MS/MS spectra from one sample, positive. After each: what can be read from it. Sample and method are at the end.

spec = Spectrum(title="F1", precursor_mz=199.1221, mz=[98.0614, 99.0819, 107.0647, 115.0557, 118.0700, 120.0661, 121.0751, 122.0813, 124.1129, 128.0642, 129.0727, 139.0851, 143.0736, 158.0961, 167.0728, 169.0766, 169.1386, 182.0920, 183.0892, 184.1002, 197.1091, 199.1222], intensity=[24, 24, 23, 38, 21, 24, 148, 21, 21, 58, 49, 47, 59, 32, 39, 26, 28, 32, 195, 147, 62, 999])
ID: Ion formula C13H15N2+; adduct and structure open. A better scan would help confirm this. RT = 7.1 min

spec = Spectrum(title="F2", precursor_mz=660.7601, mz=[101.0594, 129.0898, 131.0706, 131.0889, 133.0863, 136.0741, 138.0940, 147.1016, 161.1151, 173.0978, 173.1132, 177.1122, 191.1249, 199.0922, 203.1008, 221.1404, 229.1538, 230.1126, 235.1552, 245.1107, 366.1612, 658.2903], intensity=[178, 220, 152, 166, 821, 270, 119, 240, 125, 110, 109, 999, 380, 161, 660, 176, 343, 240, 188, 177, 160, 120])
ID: Small ions: 147.1016 C7H15O3+, 101.0594 C5H9O2+. RT = 7.2 min

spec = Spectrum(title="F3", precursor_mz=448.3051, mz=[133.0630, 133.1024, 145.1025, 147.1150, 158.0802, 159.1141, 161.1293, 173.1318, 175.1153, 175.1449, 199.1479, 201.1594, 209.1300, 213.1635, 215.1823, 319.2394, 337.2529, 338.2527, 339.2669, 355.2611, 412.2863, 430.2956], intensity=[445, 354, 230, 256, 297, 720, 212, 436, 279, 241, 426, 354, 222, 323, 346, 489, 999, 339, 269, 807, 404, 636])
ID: Ion formula C26H42NO5+; adduct and structure open. A better scan would help confirm this. RT = 7.5 min

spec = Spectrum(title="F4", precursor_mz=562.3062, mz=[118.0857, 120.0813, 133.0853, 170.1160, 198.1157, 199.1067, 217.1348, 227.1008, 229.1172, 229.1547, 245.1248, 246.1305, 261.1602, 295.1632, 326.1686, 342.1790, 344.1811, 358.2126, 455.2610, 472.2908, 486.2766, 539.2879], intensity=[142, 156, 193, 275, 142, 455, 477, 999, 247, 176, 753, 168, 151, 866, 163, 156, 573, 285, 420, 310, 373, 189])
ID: Small ions: 133.0853 C6H13O3+, 118.0857 C5H12NO2+. RT = 7.5 min

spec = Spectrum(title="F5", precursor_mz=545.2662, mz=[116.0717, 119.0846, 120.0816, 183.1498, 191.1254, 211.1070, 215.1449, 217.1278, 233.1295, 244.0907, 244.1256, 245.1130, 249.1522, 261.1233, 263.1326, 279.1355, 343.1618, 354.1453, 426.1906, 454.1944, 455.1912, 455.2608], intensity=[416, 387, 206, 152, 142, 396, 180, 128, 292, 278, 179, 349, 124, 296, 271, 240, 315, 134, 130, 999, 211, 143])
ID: Small ions: 119.0846 C9H11+. RT = 7.6 min

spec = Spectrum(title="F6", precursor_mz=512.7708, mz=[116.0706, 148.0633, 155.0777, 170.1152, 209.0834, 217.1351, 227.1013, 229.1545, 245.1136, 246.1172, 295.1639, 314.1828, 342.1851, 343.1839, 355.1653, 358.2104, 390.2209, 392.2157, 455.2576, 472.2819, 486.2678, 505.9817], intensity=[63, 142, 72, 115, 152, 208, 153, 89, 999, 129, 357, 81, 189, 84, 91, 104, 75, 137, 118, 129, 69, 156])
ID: Small ions: 116.0706 C5H10NO2+. RT = 7.8 min

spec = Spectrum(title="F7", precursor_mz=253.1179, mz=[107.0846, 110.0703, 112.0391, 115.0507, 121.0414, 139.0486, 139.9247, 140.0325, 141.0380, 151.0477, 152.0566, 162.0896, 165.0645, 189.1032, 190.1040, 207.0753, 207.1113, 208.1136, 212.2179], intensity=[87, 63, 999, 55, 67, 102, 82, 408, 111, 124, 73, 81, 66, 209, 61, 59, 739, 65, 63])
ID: Precursor loses CH2O2 to 207.1113. Small ions: 112.0391 C5H6NO2+, 110.0703 C5H8N3+, 107.0846 C8H11+. RT = 7.9 min

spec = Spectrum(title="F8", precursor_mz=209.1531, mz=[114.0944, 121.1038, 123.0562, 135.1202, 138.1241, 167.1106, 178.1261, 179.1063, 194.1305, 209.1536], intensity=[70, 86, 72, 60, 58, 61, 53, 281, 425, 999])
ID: Ion formula C13H21O2+; adduct and structure open. A better scan would help confirm this. RT = 8.0 min

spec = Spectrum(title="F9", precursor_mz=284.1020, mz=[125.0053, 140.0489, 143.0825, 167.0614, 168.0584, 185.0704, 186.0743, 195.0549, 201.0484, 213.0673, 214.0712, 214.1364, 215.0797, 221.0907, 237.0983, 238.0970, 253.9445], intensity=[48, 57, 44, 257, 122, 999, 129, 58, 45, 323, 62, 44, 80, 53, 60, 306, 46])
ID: C15H14N3O3+; most likely C15H13N3O3 as [M+H]+. No structure assigned. A better scan would help confirm this. (p = 0.93). RT = 8.2 min.
Peaks:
- 140.0489 C10H6N+
- 185.0704 C11H9N2O+ (C4H5NO2 lost)
- 195.0549 C12H7N2O+ (C3H7NO2 lost)
- 215.0797 C12H11N2O2+ (C3H3NO lost)
- 238.0970 C14H12N3O+ (CH2O2 lost)
Candidates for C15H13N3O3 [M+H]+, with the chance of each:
- 2-(9H-pyrido[3,4-b]indole-3-carbonylamino)propanoic acid, CC(NC(=O)c1cc2c(cn1)[nH]c1ccccc12)C(=O)O: 26%
- CC(NC(=O)c1nccc2c1[nH]c1ccccc12)C(=O)O (in silico): 13%
- not listed: 61%

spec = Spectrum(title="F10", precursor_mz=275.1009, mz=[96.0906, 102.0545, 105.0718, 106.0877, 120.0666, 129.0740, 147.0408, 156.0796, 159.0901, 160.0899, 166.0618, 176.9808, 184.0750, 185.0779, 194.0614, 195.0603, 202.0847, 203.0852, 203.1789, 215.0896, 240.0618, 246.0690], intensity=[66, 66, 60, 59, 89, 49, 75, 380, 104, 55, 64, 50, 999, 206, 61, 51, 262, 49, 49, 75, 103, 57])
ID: Small ions: 156.0796 C11H10N+, 102.0545 C4H8NO2+. Tentative formulas, best first: C14H15N2O4+, score 0.16. RT = 8.3 min

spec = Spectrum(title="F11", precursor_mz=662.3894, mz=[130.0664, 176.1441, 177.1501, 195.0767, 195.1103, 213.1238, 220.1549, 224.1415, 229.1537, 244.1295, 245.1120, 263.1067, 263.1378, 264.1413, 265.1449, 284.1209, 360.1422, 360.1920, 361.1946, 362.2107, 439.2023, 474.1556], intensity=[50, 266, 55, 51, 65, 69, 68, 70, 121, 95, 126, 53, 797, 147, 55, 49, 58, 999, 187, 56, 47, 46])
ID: Tentative composition C37H52N5O6+. (p = 0.58). RT = 8.3 min.
Peaks:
- 220.1549 C11H18N5+
- 229.1537 C11H21N2O3+
- 245.1120 C10H17N2O5+
- 263.1378 C14H19N2O3+
- 360.1422 C19H22NO6+
- 362.2107 C24H28NO2+

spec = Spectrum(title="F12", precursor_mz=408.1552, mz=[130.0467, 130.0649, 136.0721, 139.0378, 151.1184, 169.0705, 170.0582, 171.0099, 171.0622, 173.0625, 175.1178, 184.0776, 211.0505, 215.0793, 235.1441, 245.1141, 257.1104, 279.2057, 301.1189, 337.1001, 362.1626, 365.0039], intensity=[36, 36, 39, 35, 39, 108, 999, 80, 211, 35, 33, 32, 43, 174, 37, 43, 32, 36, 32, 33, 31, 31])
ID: Tentative composition C22H22N3O5+. A better scan would help confirm this. RT = 8.3 min

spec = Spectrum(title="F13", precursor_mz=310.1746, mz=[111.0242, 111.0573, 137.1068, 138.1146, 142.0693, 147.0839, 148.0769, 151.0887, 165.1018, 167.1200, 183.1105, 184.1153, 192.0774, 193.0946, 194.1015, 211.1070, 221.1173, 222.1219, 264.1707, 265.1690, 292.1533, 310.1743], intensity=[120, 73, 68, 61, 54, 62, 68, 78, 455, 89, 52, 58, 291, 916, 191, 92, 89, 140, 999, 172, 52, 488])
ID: Tentative composition C15H24N3O4+. A better scan would help confirm this. RT = 8.4 min

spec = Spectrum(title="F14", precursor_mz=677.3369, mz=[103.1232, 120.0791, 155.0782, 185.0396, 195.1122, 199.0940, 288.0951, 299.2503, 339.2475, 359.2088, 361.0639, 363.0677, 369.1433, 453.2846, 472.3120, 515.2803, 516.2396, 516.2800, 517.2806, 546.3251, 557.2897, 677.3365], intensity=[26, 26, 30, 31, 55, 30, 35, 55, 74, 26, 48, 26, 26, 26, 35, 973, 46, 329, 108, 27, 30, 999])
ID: C30H54NaO15+; most likely C30H54O15 as [M+Na]+. No structure assigned. (p = 0.90). RT = 8.5 min.
Peaks:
- 515.2803 C24H44NaO10+
- 677.3365 C30H54NaO15+ precursor

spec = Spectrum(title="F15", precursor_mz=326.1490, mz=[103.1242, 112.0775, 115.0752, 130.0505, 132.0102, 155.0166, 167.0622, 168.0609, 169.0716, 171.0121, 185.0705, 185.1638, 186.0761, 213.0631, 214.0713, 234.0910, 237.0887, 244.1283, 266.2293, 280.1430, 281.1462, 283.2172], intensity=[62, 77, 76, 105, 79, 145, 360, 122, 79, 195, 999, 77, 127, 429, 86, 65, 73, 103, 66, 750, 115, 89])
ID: C18H20N3O3+; most likely C18H19N3O3 as [M+H]+. No structure assigned. A better scan would help confirm this. (p = 0.93). RT = 8.8 min.
Peaks:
- 115.0752 C6H11O2+
- 185.0705 C11H9N2O+
- 234.0910 C16H12NO+ (C2H8N2O2 lost)
- 280.1430 C17H18N3O+ (CH2O2 lost)
Candidates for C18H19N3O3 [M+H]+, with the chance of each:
- CCC(C)C(NC(=O)c1cc2c(cn1)[nH]c1ccccc12)C(=O)O: 10%
- CCC(C)C(NC(=O)c1nccc2c1[nH]c1ccccc12)C(=O)O (in silico): 9%
- CC(C)CC(NC(=O)c1cc2c(cn1)[nH]c1ccccc12)C(=O)O: 4%
- not listed: 77%

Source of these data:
Source: Cutibacterium acnes
Mass spectrometer: maXis
Preparation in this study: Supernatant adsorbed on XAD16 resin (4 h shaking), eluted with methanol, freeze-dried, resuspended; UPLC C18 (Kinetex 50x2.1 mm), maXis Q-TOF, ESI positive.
Strain: KPA171202
Treatment: monoculture
Material: culture supernatant XAD16 extract
Setting: anaerobic culture
Medium: BHI liquid medium
Method: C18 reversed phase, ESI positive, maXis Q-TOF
Data set: C.acnes and S.aureus BHI coculture Pos XAD
Tags: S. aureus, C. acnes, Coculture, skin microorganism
